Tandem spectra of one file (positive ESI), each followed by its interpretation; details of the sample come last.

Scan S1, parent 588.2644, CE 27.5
- 131.0497 (95) (C9H7O+)
- 133.0651 (144) (C9H9O+)
- 137.0601 (88) (C8H9O2+)
- 147.0446 (107) (C9H7O2+)
- 163.0753 (111) (C10H11O2+)
- 165.0911 (130) (C10H13O2+)
- 167.0698 (142) (C9H11O3+)
- 193.0859 (977) (C11H13O3+)
- 211.0965 (999) (C11H15O4+)
- 328.1534 (156)
Annotation: Tentatively COc1cc(C(O)C(CO)Oc2c(OC)cc(CCCO)cc2OC)ccc1OC1OC(CO)C(O)C(O)C1O or a related isomer (C27H38O13, [M+NH4]+). Likely class: Lignan glycosides.

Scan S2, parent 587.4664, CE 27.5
- 57.0708 (288) (C4H9+)
- 71.0863 (233) (C5H11+)
- 81.0706 (319) (C6H9+)
- 95.0859 (296) (C7H11+)
- 131.0856 (273) (C10H11+)
- 145.1013 (455) (C11H13+)
- 159.1167 (275) (C12H15+)
- 257.1900 (236) (C18H25O+)
- 313.2731 (266) (C19H37O3+)
- 587.4669 (999) (C37H63O5+ precursor)
Annotation: Tentative composition C37H63O5+.

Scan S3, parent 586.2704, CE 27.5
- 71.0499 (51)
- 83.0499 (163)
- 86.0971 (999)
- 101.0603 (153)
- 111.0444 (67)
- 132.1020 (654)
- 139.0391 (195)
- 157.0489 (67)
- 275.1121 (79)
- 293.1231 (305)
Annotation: Formula candidates: C24H44NO15+ 0.85. If C24H44NO15+: fragment formulas: 293.1231 C12H21O8+, 275.1121 C12H19O7+, 157.0489 C7H9O4+, 139.0391 C7H7O3+, 111.0444 C6H7O2+, 101.0603 C5H9O2+, 83.0499 C5H7O+, 71.0499 C4H7O+.

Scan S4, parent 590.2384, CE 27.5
- 290.0808 (83) (C18H12NO3+)
- 302.0813 (20)
- 304.0600 (84) (C18H10NO4+)
- 318.0760 (114) (C19H12NO4+)
- 319.0838 (497) (C19H13NO4+•)
- 334.1071 (999) (C20H16NO4+)
- 336.1224 (44) (C20H18NO4+)
- 590.2387 (471) (C33H36NO9+ precursor)
Annotation: Tentative composition C33H36NO9+.

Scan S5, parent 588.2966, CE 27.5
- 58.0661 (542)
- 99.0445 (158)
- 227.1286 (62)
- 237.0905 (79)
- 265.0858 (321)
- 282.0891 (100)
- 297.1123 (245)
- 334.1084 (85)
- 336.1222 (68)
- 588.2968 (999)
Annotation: By mass alone: 99.0445 C5H7O2+.

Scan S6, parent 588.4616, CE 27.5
- 67.0550 (196) (C5H7+)
- 69.0706 (91) (C5H9+)
- 79.0549 (83) (C6H7+)
- 81.0707 (178) (C6H9+)
- 91.0548 (49) (C7H7+)
- 93.0702 (93) (C7H9+)
- 95.0856 (156) (C7H11+)
- 107.0858 (113) (C8H11+)
- 294.2423 (115) (C18H32NO2+)
- 588.4623 (999) (C36H62NO5+ precursor)
Annotation: Tentative composition C36H62NO5+.

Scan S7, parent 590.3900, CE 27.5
- 73.0292 (201) (C3H5O2+)
- 81.0342 (131) (C5H5O+)
- 95.0861 (123) (C7H11+)
- 97.0289 (189) (C5H5O2+)
- 99.0446 (999) (C5H7O2+)
- 109.0289 (125) (C6H5O2+)
- 127.0390 (156) (C6H7O3+)
- 243.0861 (187) (C11H15O6+)
- 453.2848 (210)
- 471.2937 (130) (C25H43O8+)
Annotation: Tentative composition C30H56NO10+.

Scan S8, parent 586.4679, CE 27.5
- 67.0552 (649) (C5H7+)
- 69.0706 (313) (C5H9+)
- 81.0707 (602) (C6H9+)
- 95.0862 (717) (C7H11+)
- 97.0653 (418) (C6H9O+)
- 109.1016 (387) (C8H13+)
- 135.1168 (600) (C10H15+)
- 251.2003 (999) (C16H27O2+)
- 269.2103 (440) (C16H29O3+)
- 283.2267 (616) (C17H31O3+)
Annotation: Tentative composition C33H64NO7+.

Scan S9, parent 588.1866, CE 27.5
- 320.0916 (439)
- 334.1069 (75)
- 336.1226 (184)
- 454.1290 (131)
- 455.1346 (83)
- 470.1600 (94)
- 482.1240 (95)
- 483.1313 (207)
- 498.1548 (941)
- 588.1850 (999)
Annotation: Formula candidates: C32H30NO10+ 0.58. If C32H30NO10+: assigned ions: 498.1548 C29H24NO7+, 482.1240 C28H20NO7+, 470.1600 C28H24NO6+, 455.1346 C24H23O9+, 454.1290 C27H20NO6+, 336.1226 C20H18NO4+, 334.1069 C20H16NO4+, 320.0916 C19H14NO4+.

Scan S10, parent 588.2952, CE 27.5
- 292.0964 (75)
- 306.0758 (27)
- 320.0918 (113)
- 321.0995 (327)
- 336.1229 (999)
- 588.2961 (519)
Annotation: Formula candidates: C35H42NO7+ 0.55. If right, neutral C35H41NO7, [M+H]+. If C35H42NO7+: peaks explained: 336.1229 C20H18NO4+, 320.0918 C19H14NO4+, 292.0964 C18H14NO3+.

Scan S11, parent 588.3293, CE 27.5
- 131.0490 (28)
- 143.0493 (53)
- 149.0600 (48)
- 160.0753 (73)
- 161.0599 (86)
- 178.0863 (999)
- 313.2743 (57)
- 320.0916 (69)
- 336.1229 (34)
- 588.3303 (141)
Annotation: Formula candidates: C34H47NNaO6+ 0.10.

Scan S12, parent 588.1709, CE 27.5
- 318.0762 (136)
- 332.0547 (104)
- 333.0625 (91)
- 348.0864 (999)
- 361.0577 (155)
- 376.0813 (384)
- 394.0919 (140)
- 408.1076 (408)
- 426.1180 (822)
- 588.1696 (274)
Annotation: Formula candidates: C28H30NO13+ 0.87. If C28H30NO13+: main product ions: 426.1180 C22H20NO8+, 408.1076 C22H18NO7+, 394.0919 C21H16NO7+, 376.0813 C21H14NO6+, 348.0864 C20H14NO5+, 332.0547 C19H10NO5+, 318.0762 C19H12NO4+. Mass differences fit C6H10O5 to 426.1180, C6H12O6 to 408.1076.

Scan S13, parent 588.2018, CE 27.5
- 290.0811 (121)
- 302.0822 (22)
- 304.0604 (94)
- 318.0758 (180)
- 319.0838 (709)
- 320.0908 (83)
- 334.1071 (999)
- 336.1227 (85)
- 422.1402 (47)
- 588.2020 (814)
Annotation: Formula candidates: C36H30NO7+ 0.31.

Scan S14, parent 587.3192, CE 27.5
- 57.0708 (270) (C4H9+)
- 67.0550 (66) (C5H7+)
- 71.0863 (274) (C5H11+)
- 81.0706 (103) (C6H9+)
- 83.0861 (101) (C6H11+)
- 85.1016 (118) (C6H13+)
- 95.0861 (204) (C7H11+)
- 98.9848 (281) (H4O4P+)
- 155.0102 (238) (C3H8O5P+)
- 327.2892 (999) (C20H39O3+)
Annotation: Likely the lipid LPI 17:0 (C26H51O12P, [M+H]+).

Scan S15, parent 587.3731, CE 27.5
- 93.0707 (601) (C7H9+)
- 95.0861 (363) (C7H11+)
- 105.0707 (501) (C8H9+)
- 107.0858 (559) (C8H11+)
- 109.1018 (513) (C8H13+)
- 119.0858 (722) (C9H11+)
- 121.1014 (999) (C9H13+)
- 133.1010 (402) (C10H13+)
- 145.1011 (435) (C11H13+)
- 569.3662 (334)
Annotation: Tentative composition C38H51O5+.

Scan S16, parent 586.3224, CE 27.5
- 109.1015 (340) (C8H13+)
- 133.1015 (183) (C10H13+)
- 135.1170 (219) (C10H15+)
- 147.1168 (235) (C11H15+)
- 267.2108 (556) (C20H27+)
- 285.2213 (626) (C20H29O+)
- 303.2320 (349) (C20H31O2+)
- 320.0913 (155) (C19H14NO4+)
- 321.0996 (303) (C19H15NO4+•)
- 336.1230 (999)
Annotation: Tentative composition C29H48NO11+.

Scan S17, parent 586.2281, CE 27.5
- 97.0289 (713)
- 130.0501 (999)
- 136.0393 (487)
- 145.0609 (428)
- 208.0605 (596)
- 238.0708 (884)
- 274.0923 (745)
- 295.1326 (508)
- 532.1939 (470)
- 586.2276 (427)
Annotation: By mass alone: 145.0609 C5H9N2O3+, 130.0501 C5H8NO3+, 97.0289 C5H5O2+.

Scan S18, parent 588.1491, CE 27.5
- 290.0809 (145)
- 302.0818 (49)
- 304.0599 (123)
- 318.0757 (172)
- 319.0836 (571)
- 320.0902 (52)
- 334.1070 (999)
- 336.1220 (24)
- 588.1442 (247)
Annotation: Formula candidates: C31H26NO11+ 0.39.

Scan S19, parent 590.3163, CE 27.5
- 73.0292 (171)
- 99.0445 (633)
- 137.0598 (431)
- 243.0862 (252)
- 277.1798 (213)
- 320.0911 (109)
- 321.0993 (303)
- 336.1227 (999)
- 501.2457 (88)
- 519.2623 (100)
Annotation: By mass alone: 99.0445 C5H7O2+, 73.0292 C3H5O2+.

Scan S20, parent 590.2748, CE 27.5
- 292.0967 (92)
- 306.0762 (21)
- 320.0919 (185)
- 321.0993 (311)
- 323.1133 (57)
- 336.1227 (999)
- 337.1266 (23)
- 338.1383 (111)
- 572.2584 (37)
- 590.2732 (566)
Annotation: Formula candidates: C34H40NO8+ 0.58. If right, neutral C34H39NO8, [M+H]+. If C34H40NO8+: main product ions: 338.1383 C20H20NO4+, 336.1227 C20H18NO4+, 323.1133 C16H19O7+, 320.0919 C19H14NO4+, 292.0967 C18H14NO3+.

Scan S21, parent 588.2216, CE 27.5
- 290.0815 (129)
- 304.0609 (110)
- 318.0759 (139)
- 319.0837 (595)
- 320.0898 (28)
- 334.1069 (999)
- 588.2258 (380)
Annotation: Formula candidates: C33H34NO9+ 0.26.

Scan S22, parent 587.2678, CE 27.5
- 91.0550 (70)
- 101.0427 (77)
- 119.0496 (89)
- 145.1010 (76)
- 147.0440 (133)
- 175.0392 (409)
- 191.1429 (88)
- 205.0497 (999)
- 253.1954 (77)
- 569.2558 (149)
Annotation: Formula candidates: C27H48NaO8S2+ 0.12; C33H39N4O4S+ 0.08. By mass alone: 145.1010 C11H13+, 91.0550 C7H7+.

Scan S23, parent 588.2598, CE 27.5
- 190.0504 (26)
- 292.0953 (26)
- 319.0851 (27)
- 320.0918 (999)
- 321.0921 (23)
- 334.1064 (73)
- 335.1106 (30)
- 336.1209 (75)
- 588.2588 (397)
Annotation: Formula candidates: C34H38NO8+ 0.49.

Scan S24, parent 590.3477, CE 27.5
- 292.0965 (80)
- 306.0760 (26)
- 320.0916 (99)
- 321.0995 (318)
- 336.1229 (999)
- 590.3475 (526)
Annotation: Formula candidates: C36H48NO6+ 0.72. If C36H48NO6+: peaks explained: 336.1229 C20H18NO4+, 320.0916 C19H14NO4+, 292.0965 C18H14NO3+.

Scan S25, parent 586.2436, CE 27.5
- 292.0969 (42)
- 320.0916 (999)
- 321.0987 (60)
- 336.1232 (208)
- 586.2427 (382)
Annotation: Formula candidates: C34H36NO8+ 0.61. If right, neutral C34H35NO8, [M+H]+. If C34H36NO8+: assigned ions: 336.1232 C20H18NO4+, 320.0916 C19H14NO4+, 292.0969 C18H14NO3+.

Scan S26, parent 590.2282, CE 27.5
- 292.0968 (49) (C18H14NO3+)
- 320.0918 (999) (C19H14NO4+)
- 590.2365 (20)
Annotation: Tentative composition C35H32N3O6+.

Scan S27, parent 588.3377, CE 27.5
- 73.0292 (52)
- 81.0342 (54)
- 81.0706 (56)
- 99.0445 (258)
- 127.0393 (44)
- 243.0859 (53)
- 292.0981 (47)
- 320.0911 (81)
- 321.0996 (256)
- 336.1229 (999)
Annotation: By mass alone: 99.0445 C5H7O2+, 81.0706 C6H9+, 81.0342 C5H5O+.

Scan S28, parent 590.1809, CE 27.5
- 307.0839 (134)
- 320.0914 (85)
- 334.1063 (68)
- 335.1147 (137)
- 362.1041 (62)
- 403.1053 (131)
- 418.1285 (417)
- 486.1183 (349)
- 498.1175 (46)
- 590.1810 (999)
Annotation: Formula candidates: C35H28NO8+ 0.53. If right, neutral C35H27NO8, [M+H]+. If C35H28NO8+: fragments: 498.1175 C28H20NO8+, 486.1183 C27H20NO8+, 418.1285 C24H20NO6+, 362.1041 C21H16NO5+, 334.1063 C20H16NO4+, 320.0914 C19H14NO4+.

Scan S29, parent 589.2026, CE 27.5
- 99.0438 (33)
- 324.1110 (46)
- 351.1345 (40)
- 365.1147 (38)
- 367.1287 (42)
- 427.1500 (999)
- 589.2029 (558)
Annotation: Formula candidates: C28H33N2O12+ 0.46. Mass differences fit C6H10O5 to 427.1500.

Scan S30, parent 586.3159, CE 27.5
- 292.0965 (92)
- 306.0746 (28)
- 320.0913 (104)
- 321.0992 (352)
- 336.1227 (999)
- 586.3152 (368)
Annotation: Formula candidates: C28H48N3O8S+ 0.44.

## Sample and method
Source given for the study: Coptis chinensis
Acquired on: Q Exactive
Project: Reference metabolome of Coptis chinensis, several tissues, redundant spectra removed
